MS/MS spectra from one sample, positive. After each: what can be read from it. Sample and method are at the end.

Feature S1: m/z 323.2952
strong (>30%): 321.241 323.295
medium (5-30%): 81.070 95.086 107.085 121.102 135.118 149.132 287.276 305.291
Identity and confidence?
Composition C21H39O2+; not identified further. This scan alone may not settle the call. tR 399 s.

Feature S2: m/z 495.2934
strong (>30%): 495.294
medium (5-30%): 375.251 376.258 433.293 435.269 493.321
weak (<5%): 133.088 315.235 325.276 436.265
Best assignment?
Ion formula probably C25H44NaO8+. This scan alone may not settle the call. tR 399 s.
Peaks: 375.251 C21H36NaO4+; 433.293 C24H42NaO5+ (loss of CH2O3); 495.294 C25H44NaO8+ precursor

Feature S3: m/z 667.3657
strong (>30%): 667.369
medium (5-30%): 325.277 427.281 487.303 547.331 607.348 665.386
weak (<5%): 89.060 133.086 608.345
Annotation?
Neutral losses: C2H4O2 to 607.348, C6H12O6 to 487.303. Small ions: 89.060 C4H9O2+. Possible markers: 89.060 (polyethylene glycol unit). No confident formula. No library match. tR 400 s.

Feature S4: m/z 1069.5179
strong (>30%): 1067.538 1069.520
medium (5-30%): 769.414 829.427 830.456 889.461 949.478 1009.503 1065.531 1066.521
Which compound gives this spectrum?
Ion formula probably C51H82NaO22+. This scan alone may not settle the call. tR 400 s.
Peaks: 889.461 C45H70NaO16+; 1009.503 C49H78NaO20+ (loss of C2H4O2); 1069.520 C51H82NaO22+ precursor

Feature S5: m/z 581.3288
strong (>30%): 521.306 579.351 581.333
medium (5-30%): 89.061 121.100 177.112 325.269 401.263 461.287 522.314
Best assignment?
Ion formula probably C29H50NaO10+. tR 400 s.

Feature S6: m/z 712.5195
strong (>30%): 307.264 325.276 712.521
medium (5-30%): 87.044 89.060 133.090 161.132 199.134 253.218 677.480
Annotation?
Ion formula probably C36H74NO12+. tR 401 s.
Peaks: 87.044 C4H7O2+; 89.060 C4H9O2+; 199.134 C11H19O3+; 253.218 C16H29O2+; 307.264 C20H35O2+; 325.276 C20H37O3+; 712.521 C36H74NO12+ precursor

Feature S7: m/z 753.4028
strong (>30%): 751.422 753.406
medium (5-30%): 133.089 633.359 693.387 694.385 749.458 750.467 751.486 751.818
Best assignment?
Neutral losses: C2H4O2 to 693.387. No confident formula. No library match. tR 402 s.

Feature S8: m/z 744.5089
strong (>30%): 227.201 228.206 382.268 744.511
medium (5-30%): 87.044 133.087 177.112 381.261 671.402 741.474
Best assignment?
[M+NH4]+ of C36H70O14; a weak lead is CCCCCCCCCCCC(=O)OCCOCCOCCOCCOCCOCCOCCOCCOCCOCCOCCOC(C)=O or something close to it. Likely class: Fatty Acyls. This scan alone may not settle the call. tR 402 s.
Ranked candidates for C36H70O14 [M+NH4]+: CCCCCCCCCCCC(=O)OCCOCCOCCOCCOCCOCCOCCOCCOCCOCCOCCOC(C)=O, p=62%; something else, p=38%
Peaks: 87.044 C4H7O2+; 177.112 C8H17O4+; 227.201 C14H27O2+; 381.261 C29H33+; 744.511 C36H74NO14+ precursor

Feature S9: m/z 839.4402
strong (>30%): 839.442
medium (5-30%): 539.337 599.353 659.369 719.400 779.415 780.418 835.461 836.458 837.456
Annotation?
Ion formula probably C41H68NaO16+. This scan alone may not settle the call. tR 404 s.

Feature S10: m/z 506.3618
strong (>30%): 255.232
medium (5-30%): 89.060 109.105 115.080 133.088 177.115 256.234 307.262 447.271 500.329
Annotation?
Ion formula probably C26H53NO6P+. This ion alone may not settle the call. tR 404 s.
Peaks: 255.232 C16H31O2+

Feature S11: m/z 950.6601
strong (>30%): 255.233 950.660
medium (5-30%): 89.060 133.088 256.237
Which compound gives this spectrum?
Likely CCCCCCCCCCCCCC(=O)OCCOCCOCCOCCOCCOCCOCCOCCOCCOCCOCCOCCOCCOCCOCCOCCO or a close isomer (C46H92O18, [M+NH4]+). Likely class: Fatty Acyls. tR 405 s.
Ranked candidates for C46H92O18 [M+NH4]+: CCCCCCCCCCCCCC(=O)OCCOCCOCCOCCOCCOCCOCCOCCOCCOCCOCCOCCOCCOCCOCCOCCO, p=72%; something else, p=28%
Peaks: 89.060 C4H9O2+; 255.233 C16H31O2+; 950.660 C46H96NO18+ precursor

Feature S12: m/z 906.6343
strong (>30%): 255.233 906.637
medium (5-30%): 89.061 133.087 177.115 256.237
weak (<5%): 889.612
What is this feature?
Likely CCCCCCCCCCCCCC(=O)OCCOCCOCCOCCOCCOCCOCCOCCOCCOCCOCCOCCOCCOCCOCCO or a close isomer (C44H88O17, [M+NH4]+). Likely class: Fatty Acyls. tR 405 s.
Ranked candidates for C44H88O17 [M+NH4]+: CCCCCCCCCCCCCC(=O)OCCOCCOCCOCCOCCOCCOCCOCCOCCOCCOCCOCCOCCOCCOCCO, p=75%; something else, p=25%
Peaks: 89.061 C4H9O2+; 177.115 C8H17O4+; 255.233 C16H31O2+; 889.612 C44H89O17+ (loss of NH3); 906.637 C44H92NO17+ precursor

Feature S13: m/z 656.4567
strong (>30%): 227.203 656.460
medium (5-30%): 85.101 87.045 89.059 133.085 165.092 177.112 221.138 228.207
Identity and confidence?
Likely CCCCCCCCCCCC(=O)OCCOCCOCCOCCOCCOCCOCCOCCOCCOC(C)=O or a close isomer (C32H62O12, [M+NH4]+). Likely class: Fatty Acyls. This scan alone may not settle the call. tR 405 s.
Ranked candidates for C32H62O12 [M+NH4]+: CCCCCCCCCCCC(=O)OCCOCCOCCOCCOCCOCCOCCOCCOCCOC(C)=O, p=73%; something else, p=27%
Peaks: 85.101 C6H13+; 87.045 C4H7O2+; 165.092 C10H13O2+; 177.112 C8H17O4+; 221.138 C10H21O5+; 227.203 C14H27O2+; 656.460 C32H66NO12+ precursor

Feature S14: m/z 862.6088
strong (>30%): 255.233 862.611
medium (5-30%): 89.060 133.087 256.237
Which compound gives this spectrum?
Likely CCCCCCCCCCCCCC(=O)OCCOCCOCCOCCOCCOCCOCCOCCOCCOCCOCCOCCOCCOCCO or a close isomer (C42H84O16, [M+NH4]+). tR 407 s.
Ranked candidates for C42H84O16 [M+NH4]+: CCCCCCCCCCCCCC(=O)OCCOCCOCCOCCOCCOCCOCCOCCOCCOCCOCCOCCOCCOCCO, p=78%; something else, p=22%
Peaks: 89.060 C4H9O2+; 255.233 C16H31O2+; 862.611 C42H88NO16+ precursor

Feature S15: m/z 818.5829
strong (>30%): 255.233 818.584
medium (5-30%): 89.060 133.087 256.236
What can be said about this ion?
Likely CCCCCCCCCCCCCC(=O)OCCOCCOCCOCCOCCOCCOCCOCCOCCOCCOCCOCCOCCO or a close isomer (C40H80O15, [M+NH4]+). Likely class: Fatty Acyls. tR 407 s.
Ranked candidates for C40H80O15 [M+NH4]+: CCCCCCCCCCCCCC(=O)OCCOCCOCCOCCOCCOCCOCCOCCOCCOCCOCCOCCOCCO, p=78%; something else, p=22%
Peaks: 89.060 C4H9O2+; 255.233 C16H31O2+; 818.584 C40H84NO15+ precursor

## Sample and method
Organism: Homo sapiens
Acquired on: maXis
Study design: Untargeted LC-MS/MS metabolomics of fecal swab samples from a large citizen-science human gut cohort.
Material: feces
Extract: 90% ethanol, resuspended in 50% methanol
Clinical group: unhealthy (not otherwise specified)
Title: AmericanGut3K dataset
